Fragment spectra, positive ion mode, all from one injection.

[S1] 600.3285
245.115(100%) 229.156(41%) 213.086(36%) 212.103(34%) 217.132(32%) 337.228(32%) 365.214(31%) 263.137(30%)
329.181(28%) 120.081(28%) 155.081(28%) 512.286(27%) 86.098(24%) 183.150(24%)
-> Best ion formula, uncertain: C30H51NO9P+. This spectrum alone may not be enough to confirm it. RT 5.2 min.
Fragment ions: 212.103: C7H19NO4P+ | 120.081: C8H10N+

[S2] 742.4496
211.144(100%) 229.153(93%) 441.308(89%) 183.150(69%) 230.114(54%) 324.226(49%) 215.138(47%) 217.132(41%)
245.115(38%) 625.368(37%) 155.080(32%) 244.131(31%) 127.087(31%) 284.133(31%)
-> [M+H]+ of C38H59N7O8; a weak lead is CCC(C)C(NC(=O)C(NC(=O)C1CCCN1C(=O)C(Cc1ccccc1)NC(=O)C1CCCN1C(=O)CN)C(C)CC)C(=O)NC(C(=O)O)C(C)C or something close to it. Class: Polypeptides. RT 5.2 min.
Chance of each structure for C38H59N7O8 [M+H]+: 0.23 CCC(C)C(NC(=O)C(NC(=O)C1CCCN1C(=O)C(Cc1ccccc1)NC(=O)C1CCCN1C(=O)CN)C(C)CC)C(=O)NC(C(=O)O)C(C)C | 0.16 CCC(C)C(NC(=O)C1CCCN1C(=O)C(Cc1ccccc1)NC(=O)C1CCCN1C(=O)CN)C(=O)NC(CC(C)C)C(=O)NC(C(=O)O)C(C)C | 0.61 something else
Fragment ions: 229.153: C11H21N2O3+ | 215.138: C10H19N2O3+ | 211.144: C11H19N2O2+ | 183.150: C10H19N2O+ | 127.087: C6H11N2O+

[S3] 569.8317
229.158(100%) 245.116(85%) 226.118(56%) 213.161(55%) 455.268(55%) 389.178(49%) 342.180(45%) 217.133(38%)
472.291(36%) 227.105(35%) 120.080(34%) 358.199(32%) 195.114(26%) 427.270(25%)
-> No confident formula. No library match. RT 5.3 min.

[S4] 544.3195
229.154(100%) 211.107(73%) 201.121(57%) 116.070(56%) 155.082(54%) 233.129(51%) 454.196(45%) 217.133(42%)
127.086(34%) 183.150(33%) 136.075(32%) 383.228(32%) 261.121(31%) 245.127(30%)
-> Fragments with one fitting formula: 116.070 C5H10NO2+. No confident formula. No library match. RT 5.3 min.

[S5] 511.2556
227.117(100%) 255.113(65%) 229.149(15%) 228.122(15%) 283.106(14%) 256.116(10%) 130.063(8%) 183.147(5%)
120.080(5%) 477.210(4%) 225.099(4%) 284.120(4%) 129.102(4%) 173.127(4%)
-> Ion C27H35N4O6+, likely [M+H]+ of C27H34N4O6; structure open. This scan alone may not settle the call. RT 5.5 min.
Fragment ions: 477.210: C26H29N4O5+ (CH6O lost) | 255.113: C15H15N2O2+ | 227.117: C14H15N2O+ | 225.099: C9H13N4O3+ | 129.102: C6H13N2O+ | 120.080: C8H10N+

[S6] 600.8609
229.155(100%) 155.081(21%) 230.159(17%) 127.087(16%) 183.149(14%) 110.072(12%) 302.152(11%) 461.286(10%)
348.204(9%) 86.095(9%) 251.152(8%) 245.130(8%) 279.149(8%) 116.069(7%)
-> Fragments with one fitting formula: 127.087 C6H11N2O+, 116.069 C5H10NO2+, 86.095 C5H12N+. No confident formula. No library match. RT 5.7 min.

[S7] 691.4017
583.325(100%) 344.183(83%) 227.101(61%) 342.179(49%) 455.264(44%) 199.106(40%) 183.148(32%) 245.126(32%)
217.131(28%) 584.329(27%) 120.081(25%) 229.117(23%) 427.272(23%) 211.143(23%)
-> Fragments with one fitting formula: 120.081 C8H10N+. Commonly read as 120.081 (phenylalanine immonium), though other structures fit. No confident formula. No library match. RT 5.8 min.

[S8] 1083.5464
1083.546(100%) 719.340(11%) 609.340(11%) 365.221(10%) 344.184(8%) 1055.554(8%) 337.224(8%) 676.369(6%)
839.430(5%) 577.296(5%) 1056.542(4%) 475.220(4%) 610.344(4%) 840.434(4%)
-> Best ion formula, uncertain: C55H75N10O13+. RT 5.9 min.
Fragment ions: 1083.546: C55H75N10O13+ precursor | 1056.542: C54H74N9O13+ (HCN lost) | 1055.554: C54H75N10O12+ (CO lost)

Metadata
Sample origin: Staphylococcus aureus
Acquired on: impact
Strain: TCH1516
Time: 3.0 h
Medium: CA-MHB
Method: positive polarity, MS2
Project: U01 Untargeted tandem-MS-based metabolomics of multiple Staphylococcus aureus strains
